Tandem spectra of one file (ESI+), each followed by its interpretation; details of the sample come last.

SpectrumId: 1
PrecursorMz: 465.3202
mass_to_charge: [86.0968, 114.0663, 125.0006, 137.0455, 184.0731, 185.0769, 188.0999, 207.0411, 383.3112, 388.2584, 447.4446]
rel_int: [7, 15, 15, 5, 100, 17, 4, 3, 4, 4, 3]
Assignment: Fragments with one fitting formula: 114.0663 C4H8N3O+, 86.0968 C5H12N+. No formula scored well. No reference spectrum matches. tR 512 s.

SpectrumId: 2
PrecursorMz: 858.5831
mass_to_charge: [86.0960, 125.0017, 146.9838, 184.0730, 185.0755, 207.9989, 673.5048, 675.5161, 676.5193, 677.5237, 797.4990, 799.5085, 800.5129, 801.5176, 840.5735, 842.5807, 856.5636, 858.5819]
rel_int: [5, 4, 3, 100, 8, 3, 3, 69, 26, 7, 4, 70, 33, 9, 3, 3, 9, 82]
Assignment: Neutral losses: C3H9N to 799.5085. Fragments with one fitting formula: 86.0960 C5H12N+. No formula scored well. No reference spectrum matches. tR 521 s.

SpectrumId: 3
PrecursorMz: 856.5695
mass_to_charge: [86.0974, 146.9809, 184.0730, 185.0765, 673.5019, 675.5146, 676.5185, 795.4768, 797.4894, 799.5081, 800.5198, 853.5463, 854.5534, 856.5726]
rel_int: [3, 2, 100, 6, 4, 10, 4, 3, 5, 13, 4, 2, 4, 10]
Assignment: Tentative composition C44H84NNaO11P+. (p = 0.59). tR 541 s.
Assigned peaks: m/z 856.5726 precursor | m/z 799.5081 C41H77NaO11P+ loss of C3H7N | m/z 675.5146 C39H72NaO7+

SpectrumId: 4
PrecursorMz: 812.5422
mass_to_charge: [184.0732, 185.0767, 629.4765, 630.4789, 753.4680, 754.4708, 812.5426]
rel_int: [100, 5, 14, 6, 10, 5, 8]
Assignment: Tentative composition C44H79NO10P+. This scan alone may not settle the call. (p = 0.60). tR 550 s.
Assigned peaks: m/z 812.5426 precursor | m/z 753.4680 C41H70O10P+ loss of C3H9N

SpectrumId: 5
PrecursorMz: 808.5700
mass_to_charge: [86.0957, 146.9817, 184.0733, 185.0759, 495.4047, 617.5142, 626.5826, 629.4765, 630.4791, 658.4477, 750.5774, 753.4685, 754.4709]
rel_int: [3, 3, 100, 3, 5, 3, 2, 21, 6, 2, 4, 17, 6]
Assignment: Ion C42H83NO11P+, likely [M+H]+ of C42H82NO11P; structure open. Likely class: Glycerophospholipids. (p = 0.73). tR 551 s.
Assigned peaks: m/z 495.4047 C30H55O5+
Chance of each structure: CCCCCCCCCCCCCCCC(=O)OCC(COP(=O)([O-])OCC[N+](C)(C)C)OC(=O)CCCCCCCC1OOC(CCCCCCCC)O1 as [M+H]+ (45%) | CCCCCCCCCCCCCCCC(=O)OCC(COP(=O)(O)OCC[N+](C)(C)C)OC(=O)CCCCCCCC1OOOC1CCCCCCCC as [M]+ (3%) | other (52%)

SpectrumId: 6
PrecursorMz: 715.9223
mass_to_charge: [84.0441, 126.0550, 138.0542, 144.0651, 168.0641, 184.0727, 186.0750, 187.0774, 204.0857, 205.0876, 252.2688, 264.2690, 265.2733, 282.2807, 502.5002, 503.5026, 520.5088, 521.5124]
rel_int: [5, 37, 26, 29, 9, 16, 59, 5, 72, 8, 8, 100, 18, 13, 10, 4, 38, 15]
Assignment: Fragments with one fitting formula: 144.0651 C6H10NO3+, 126.0550 C6H8NO2+. No formula scored well. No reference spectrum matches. tR 559 s.

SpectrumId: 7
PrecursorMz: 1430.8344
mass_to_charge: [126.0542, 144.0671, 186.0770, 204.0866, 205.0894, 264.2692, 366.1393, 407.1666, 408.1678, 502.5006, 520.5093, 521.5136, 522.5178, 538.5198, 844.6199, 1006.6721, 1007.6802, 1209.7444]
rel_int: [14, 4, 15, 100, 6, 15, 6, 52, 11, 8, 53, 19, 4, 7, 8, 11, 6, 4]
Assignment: Tentatively i-Forssman d18:1/16:0, CCCCCCCCCCCCCC=CC(O)C(COC1OC(CO)C(OC2OC(CO)C(O)C(OC3OC(CO)C(O)C(OC4OC(CO)C(O)C(OC5OC(CO)C(O)C(O)C5NC(C)=O)C4NC(C)=O)C3O)C2O)C(O)C1O)NC(=O)CCCCCCCCCCCCCCC or a related isomer (C68H123N3O28, [M+H]+). Likely class: Sphingolipids. (p = 0.53). tR 560 s.
Assigned peaks: m/z 366.1393 C14H24NO10+ | m/z 264.2692 C18H34N+ | m/z 204.0866 C8H14NO5+ | m/z 126.0542 C6H8NO2+
Chance of each structure for C68H123N3O28 [M+H]+: Forssman d18:1/16:0, CCCCCCCCCCCCCC=CC(O)C(COC1OC(CO)C(OC2OC(CO)C(OC3OC(CO)C(O)C(OC4OC(CO)C(O)C(OC5OC(CO)C(O)C(O)C5NC(C)=O)C4NC(C)=O)C3O)C(O)C2O)C(O)C1O)NC(=O)CCCCCCCCCCCCCCC (19%) | i-Forssman d18:1/16:0, CCCCCCCCCCCCCC=CC(O)C(COC1OC(CO)C(OC2OC(CO)C(O)C(OC3OC(CO)C(O)C(OC4OC(CO)C(O)C(OC5OC(CO)C(O)C(O)C5NC(C)=O)C4NC(C)=O)C3O)C2O)C(O)C1O)NC(=O)CCCCCCCCCCCCCCC (17%) | CCCCCCCCCCCCCC=CC(O)C(COC1OC(CO)C(OC2OC(CO)C(OC3OC(CO)C(O)C(OC4OC(COC5OC(CO)C(O)C(O)C5NC(C)=O)C(O)C(O)C4NC(C)=O)C3O)C(O)C2O)C(O)C1O)NC(=O)CCCCCCCCCCCCCCC (4%) | other (60%)

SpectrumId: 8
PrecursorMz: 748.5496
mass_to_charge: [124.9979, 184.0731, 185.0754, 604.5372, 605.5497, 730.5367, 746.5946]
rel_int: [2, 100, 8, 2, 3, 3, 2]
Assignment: A weak lead: PC 32:1;O, C40H78NO9P, [M+H]+. (p = 0.78). tR 569 s.

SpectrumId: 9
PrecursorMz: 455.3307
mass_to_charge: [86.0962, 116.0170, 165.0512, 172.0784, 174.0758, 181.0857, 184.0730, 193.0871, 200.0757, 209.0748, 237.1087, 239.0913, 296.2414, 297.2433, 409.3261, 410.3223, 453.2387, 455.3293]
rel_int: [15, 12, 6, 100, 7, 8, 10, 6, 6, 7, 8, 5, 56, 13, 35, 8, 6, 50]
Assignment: Tentative composition C25H47N2O3S+. (p = 0.58). tR 585 s.
Assigned peaks: m/z 455.3293 precursor | m/z 209.0748 C10H13N2OS+ | m/z 181.0857 C10H13O3+ | m/z 172.0784 C8H14NOS+ | m/z 116.0170 C4H6NOS+ | m/z 86.0962 C5H12N+

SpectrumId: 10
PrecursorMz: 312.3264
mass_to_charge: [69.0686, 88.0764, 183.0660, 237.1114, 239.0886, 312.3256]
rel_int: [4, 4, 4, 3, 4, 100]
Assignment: The ion is C20H42NO+. tR 589 s.

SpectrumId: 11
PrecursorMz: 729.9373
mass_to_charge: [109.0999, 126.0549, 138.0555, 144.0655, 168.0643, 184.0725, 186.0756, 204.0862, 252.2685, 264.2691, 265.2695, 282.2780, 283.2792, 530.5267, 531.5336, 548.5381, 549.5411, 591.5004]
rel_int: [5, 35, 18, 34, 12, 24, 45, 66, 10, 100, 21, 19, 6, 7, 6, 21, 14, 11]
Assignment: Fragments with one fitting formula: 144.0655 C6H10NO3+, 126.0549 C6H8NO2+. No formula scored well. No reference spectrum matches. tR 605 s.

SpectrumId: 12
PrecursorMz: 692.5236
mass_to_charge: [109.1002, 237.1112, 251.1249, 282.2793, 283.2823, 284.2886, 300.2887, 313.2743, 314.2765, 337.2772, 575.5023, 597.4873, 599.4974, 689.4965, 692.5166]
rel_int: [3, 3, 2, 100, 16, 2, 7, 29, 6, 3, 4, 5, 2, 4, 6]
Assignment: Tentatively LNAPE 16:0/N-16:0, CCCCCCCCCCCCCCCC(=O)NCCOP(=O)(O)OCC(O)COC(=O)CCCCCCCCCCCCCCC or a related isomer (C37H74NO8P, [M+H]+). Likely class: Glycerophospholipids. (p = 0.55). tR 623 s.
Assigned peaks: m/z 692.5166 precursor | m/z 313.2743 C19H37O3+ | m/z 300.2887 C18H38NO2+ | m/z 282.2793 C18H36NO+
Chance of each structure for C37H74NO8P [M+H]+: LNAPE 16:0/N-16:0, CCCCCCCCCCCCCCCC(=O)NCCOP(=O)(O)OCC(O)COC(=O)CCCCCCCCCCCCCCC (55%) | other (45%)

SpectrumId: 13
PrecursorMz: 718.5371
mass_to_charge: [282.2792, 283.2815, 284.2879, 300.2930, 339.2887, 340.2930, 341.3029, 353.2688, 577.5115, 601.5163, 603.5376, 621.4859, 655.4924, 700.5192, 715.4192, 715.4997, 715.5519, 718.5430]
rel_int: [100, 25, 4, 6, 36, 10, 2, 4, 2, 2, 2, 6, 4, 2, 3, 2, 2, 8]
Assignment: Ion C39H77NO8P+, likely [M+H]+ of C39H76NO8P; structure open. Likely class: Glycerophospholipids. (p = 0.75). tR 631 s.
Assigned peaks: m/z 718.5430 precursor | m/z 621.4859 C34H70O7P+ loss of C5H7NO | m/z 339.2887 C21H39O3+ | m/z 282.2792 C18H36NO+
Chance of each structure for C39H76NO8P [M+H]+: CCCCCCCCC=CCCCCCCCC(=O)OCC(O)COP(=O)(O)OCCNC(=O)CCCCCCCCCCCCCCC (23%) | other (77%)

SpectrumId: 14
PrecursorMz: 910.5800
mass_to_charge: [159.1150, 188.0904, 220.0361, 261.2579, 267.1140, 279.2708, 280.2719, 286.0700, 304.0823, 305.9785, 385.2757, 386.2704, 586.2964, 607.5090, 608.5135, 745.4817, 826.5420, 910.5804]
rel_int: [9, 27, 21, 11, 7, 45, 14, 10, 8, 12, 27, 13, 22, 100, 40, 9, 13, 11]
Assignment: Tentatively CCC=CCC=CCC=CCC=CCC=CCC=CCCC(=O)OC(COC=CCCCCCCCCCCCCCC)COP(=O)(O)OCCNCC1(O)OCC(O)C(O)C1O or a related isomer (C49H84NO12P, [M+H]+). (p = 0.56). tR 636 s.
Assigned peaks: m/z 910.5804 precursor | m/z 607.5090 C41H67O3+ | m/z 586.2964 C25H49NO12P+ | m/z 385.2757 C28H35N+• | m/z 304.0823 C15H14NO6+ | m/z 286.0700 C15H12NO5+ | m/z 267.1140 C14H20O3P+ | m/z 261.2579 C19H33+ | m/z 220.0361 C7H11NO5P+
Chance of each structure for C49H84NO12P [M+H]+: CCC=CCC=CCC=CCC=CCC=CCC=CCCC(=O)OC(COC=CCCCCCCCCCCCCCC)COP(=O)(O)OCCNCC1(O)OCC(O)C(O)C1O (56%) | other (44%)

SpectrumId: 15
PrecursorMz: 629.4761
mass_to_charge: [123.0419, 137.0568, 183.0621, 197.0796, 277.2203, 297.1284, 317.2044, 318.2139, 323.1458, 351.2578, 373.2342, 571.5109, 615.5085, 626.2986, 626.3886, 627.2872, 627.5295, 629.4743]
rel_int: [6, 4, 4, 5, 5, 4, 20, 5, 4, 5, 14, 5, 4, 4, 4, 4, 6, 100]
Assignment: Tentative composition C37H66NaO6+. This scan alone may not settle the call. tR 659 s.

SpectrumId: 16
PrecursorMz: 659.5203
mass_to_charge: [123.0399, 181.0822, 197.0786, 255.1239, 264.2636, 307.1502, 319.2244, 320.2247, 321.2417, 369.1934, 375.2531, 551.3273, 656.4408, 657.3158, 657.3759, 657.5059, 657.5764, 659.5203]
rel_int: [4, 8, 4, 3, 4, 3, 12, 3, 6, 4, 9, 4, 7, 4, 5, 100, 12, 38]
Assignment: Tentative composition C39H72NaO6+. This scan alone may not settle the call. tR 676 s.

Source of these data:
Source given for the study: food metagenome
MS platform: maXis
Preparation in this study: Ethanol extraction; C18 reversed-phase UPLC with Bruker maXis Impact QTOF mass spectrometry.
Extract: ethanol
Method: C18 RP-UPLC, Bruker maXis Impact QTOF
Material: food
Dataset: ONR - Human Diet - QTOF
